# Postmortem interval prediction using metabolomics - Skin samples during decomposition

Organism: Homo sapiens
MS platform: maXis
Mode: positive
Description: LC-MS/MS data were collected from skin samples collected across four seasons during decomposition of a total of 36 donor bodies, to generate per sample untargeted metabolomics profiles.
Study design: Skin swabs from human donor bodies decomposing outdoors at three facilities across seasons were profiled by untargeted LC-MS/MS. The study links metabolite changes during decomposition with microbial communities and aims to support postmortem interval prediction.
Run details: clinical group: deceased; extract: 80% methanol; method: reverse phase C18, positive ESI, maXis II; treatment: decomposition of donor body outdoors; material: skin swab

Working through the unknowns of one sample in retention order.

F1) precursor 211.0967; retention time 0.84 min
98.985:10
105.035:38 = C7H5O+ benzoyl
106.036:13
107.023:14
119.086:11 = C9H11+ loss of C2H4O4
143.978:13
149.059:100 = C9H9O2+ (piece *CCOC(=O)c1ccccc1)
150.055:16
181.076:11
193.047:12
193.085:19 = C11H13O3+ loss of H2O
195.091:9
195.117:11
196.091:4
Result: [M+H]+ of C11H14O4, probably 2-(2-Hydroxyethoxy)ethyl benzoate, O=C(OCCOCCO)c1ccccc1. Class: Benzene and substituted derivatives. A better scan would help confirm this. Estimated probability 0.77.
Chance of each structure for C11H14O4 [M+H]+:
2-(2-Hydroxyethoxy)ethyl benzoate, O=C(OCCOCCO)c1ccccc1, p=77%
none of these, p=23%

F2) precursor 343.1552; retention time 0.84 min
105.031:12
106.032:3
157.087:7 = C8H13O3+ loss of C12H10O2
162.820:2
163.076:100 = C10H11O2+ loss of C10H12O3
164.081:11
173.995:4
326.030:5
339.214:4
341.107:3
341.268:3
Result: [M+H]+ of C20H22O5; best candidate, uncertain: Di(propylene glycol) dibenzoate, CC(COCC(C)OC(=O)c1ccccc1)OC(=O)c1ccccc1. A better scan would help confirm this. Estimated probability 0.56.
Chance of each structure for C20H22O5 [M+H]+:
Di(propylene glycol) dibenzoate, CC(COCC(C)OC(=O)c1ccccc1)OC(=O)c1ccccc1, p=56%
2-(2-benzoyloxypropoxy)propyl benzoate, CC(COC(=O)c1ccccc1)OCC(C)OC(=O)c1ccccc1, p=7%
3-(3-benzoyloxypropoxy)propyl benzoate, O=C(OCCCOCCCOC(=O)c1ccccc1)c1ccccc1, p=5%
none of these, p=32%

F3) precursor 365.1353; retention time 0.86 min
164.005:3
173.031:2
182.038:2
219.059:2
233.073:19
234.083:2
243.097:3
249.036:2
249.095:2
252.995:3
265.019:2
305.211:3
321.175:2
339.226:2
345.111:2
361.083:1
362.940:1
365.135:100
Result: Best ion formula, uncertain: C20H22NaO5+. This ion alone may not settle the call.

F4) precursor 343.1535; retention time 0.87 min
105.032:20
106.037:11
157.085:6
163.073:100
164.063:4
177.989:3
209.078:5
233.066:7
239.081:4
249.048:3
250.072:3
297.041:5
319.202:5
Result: Composition C20H23O5+; not identified further. A better scan would help confirm this. Some main peaks are unassigned, so the spectrum may be mixed.

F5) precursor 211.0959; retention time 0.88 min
105.034:75 = C7H5O+ benzoyl
106.036:9
149.058:100 = C9H9O2+ (piece *CCOC(=O)c1ccccc1)
150.064:28
170.030:12
187.026:7
192.187:8
195.123:7
205.024:6
Result: [M+H]+ of C11H14O4, probably 2-(2-Hydroxyethoxy)ethyl benzoate, O=C(OCCOCCO)c1ccccc1. Class: Benzene and substituted derivatives. A better scan would help confirm this. Estimated probability 0.77.
Chance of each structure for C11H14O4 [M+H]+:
2-(2-Hydroxyethoxy)ethyl benzoate, O=C(OCCOCCO)c1ccccc1, p=77%
none of these, p=23%

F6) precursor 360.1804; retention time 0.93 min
105.010:7
105.030:13
163.048:16
163.074:100 = C10H11O2+ loss of C10H15NO3
164.047:4
164.076:22
165.035:13
205.019:10
225.109:22
267.096:7
274.001:4
320.072:9
343.115:7
344.159:13
355.003:6
Result: Ion C20H26NO5+, likely [M+H]+ of C20H25NO5; structure open. Estimated probability 0.72.
Chance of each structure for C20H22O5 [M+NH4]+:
Di(propylene glycol) dibenzoate, CC(COCC(C)OC(=O)c1ccccc1)OC(=O)c1ccccc1, p=12%
none of these, p=88%

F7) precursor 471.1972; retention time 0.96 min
157.079:6
168.909:7
233.081:32
258.986:5
261.107:28 = C13H18NaO4+
261.862:6
262.116:8
316.093:8
319.749:5
337.105:100 = C18H18NaO5+ loss of C6H14O3
338.101:22
355.186:8 = C20H28NaO4+ loss of C4H4O4
Result: Ion C24H32NaO8+, likely [M+Na]+ of C24H32O8; structure open. A better scan would help confirm this. Estimated probability 0.76.

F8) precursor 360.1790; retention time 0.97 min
105.033:17 = C7H5O+
106.036:7
115.049:7
131.058:2
163.074:100 = C10H11O2+ loss of C10H15NO3
163.918:3
164.081:19
178.999:6
248.053:7 = C12H10NO5+ loss of C8H16
267.055:5
345.050:3
345.382:2
Result: [M+NH4]+ of C20H22O5; best candidate, uncertain: Di(propylene glycol) dibenzoate, CC(COCC(C)OC(=O)c1ccccc1)OC(=O)c1ccccc1. Class: Benzene and substituted derivatives. Estimated probability 0.61.
Chance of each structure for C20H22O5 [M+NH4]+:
Di(propylene glycol) dibenzoate, CC(COCC(C)OC(=O)c1ccccc1)OC(=O)c1ccccc1, p=61%
2-(2-benzoyloxypropoxy)propyl benzoate, CC(COC(=O)c1ccccc1)OCC(C)OC(=O)c1ccccc1, p=14%
2-(1-benzoyloxypropan-2-yloxy)propyl benzoate, CC(COC(=O)c1ccccc1)OC(C)COC(=O)c1ccccc1, p=6%
3-(3-benzoyloxypropoxy)propyl benzoate, O=C(OCCCOCCCOC(=O)c1ccccc1)c1ccccc1, p=4%
none of these, p=15%

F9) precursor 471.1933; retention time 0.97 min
205.005:9
233.077:21 = C11H14NaO4+
261.053:6
261.106:35
262.113:10
295.113:8 = C13H20NaO6+ loss of C11H12O2
337.046:13
337.103:100 = C18H18NaO5+ loss of C6H14O3
338.060:9
338.117:5
339.077:4
355.111:9
413.013:9
457.950:3
469.211:8
Result: Ion C24H32NaO8+, likely [M+Na]+ of C24H32O8; structure open. A better scan would help confirm this. Estimated probability 0.72.

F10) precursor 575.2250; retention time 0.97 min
163.070:11
214.831:5
233.040:14
237.077:17 = C12H13O5+
259.097:12
261.059:16
261.109:39 = C13H18NaO4+
262.124:7
311.070:4
323.078:14 = C15H15O8+
337.109:100 = C20H17O5+
338.096:18
364.942:16
365.003:9
365.046:12
365.140:98
366.054:5
366.081:7
366.138:40
453.296:11
509.118:10
Result: Ion C31H36NaO9+, likely [M+Na]+ of C31H36O9; structure open. A better scan would help confirm this. Estimated probability 0.74.

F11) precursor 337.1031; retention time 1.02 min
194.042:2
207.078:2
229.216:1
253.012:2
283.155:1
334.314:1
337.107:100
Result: Best ion formula, uncertain: C18H18NaO5+. A better scan would help confirm this.

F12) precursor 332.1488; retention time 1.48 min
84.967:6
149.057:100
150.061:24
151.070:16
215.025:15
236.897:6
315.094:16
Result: Best ion formula, uncertain: C18H22NO5+. A better scan would help confirm this. Some main peaks are unassigned, so the spectrum may be mixed.

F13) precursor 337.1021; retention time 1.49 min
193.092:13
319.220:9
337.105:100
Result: Composition C18H18NaO5+; not identified further. This ion alone may not settle the call.

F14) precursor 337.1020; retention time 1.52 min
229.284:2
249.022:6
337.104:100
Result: Best ion formula, uncertain: C18H18NaO5+. This ion alone may not settle the call.

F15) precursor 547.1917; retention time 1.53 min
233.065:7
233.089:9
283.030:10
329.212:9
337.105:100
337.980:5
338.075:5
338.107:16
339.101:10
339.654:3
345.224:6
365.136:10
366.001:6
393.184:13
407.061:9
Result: Ranked ion formulas (unconfirmed): C26H31N2O11+ 0.08.
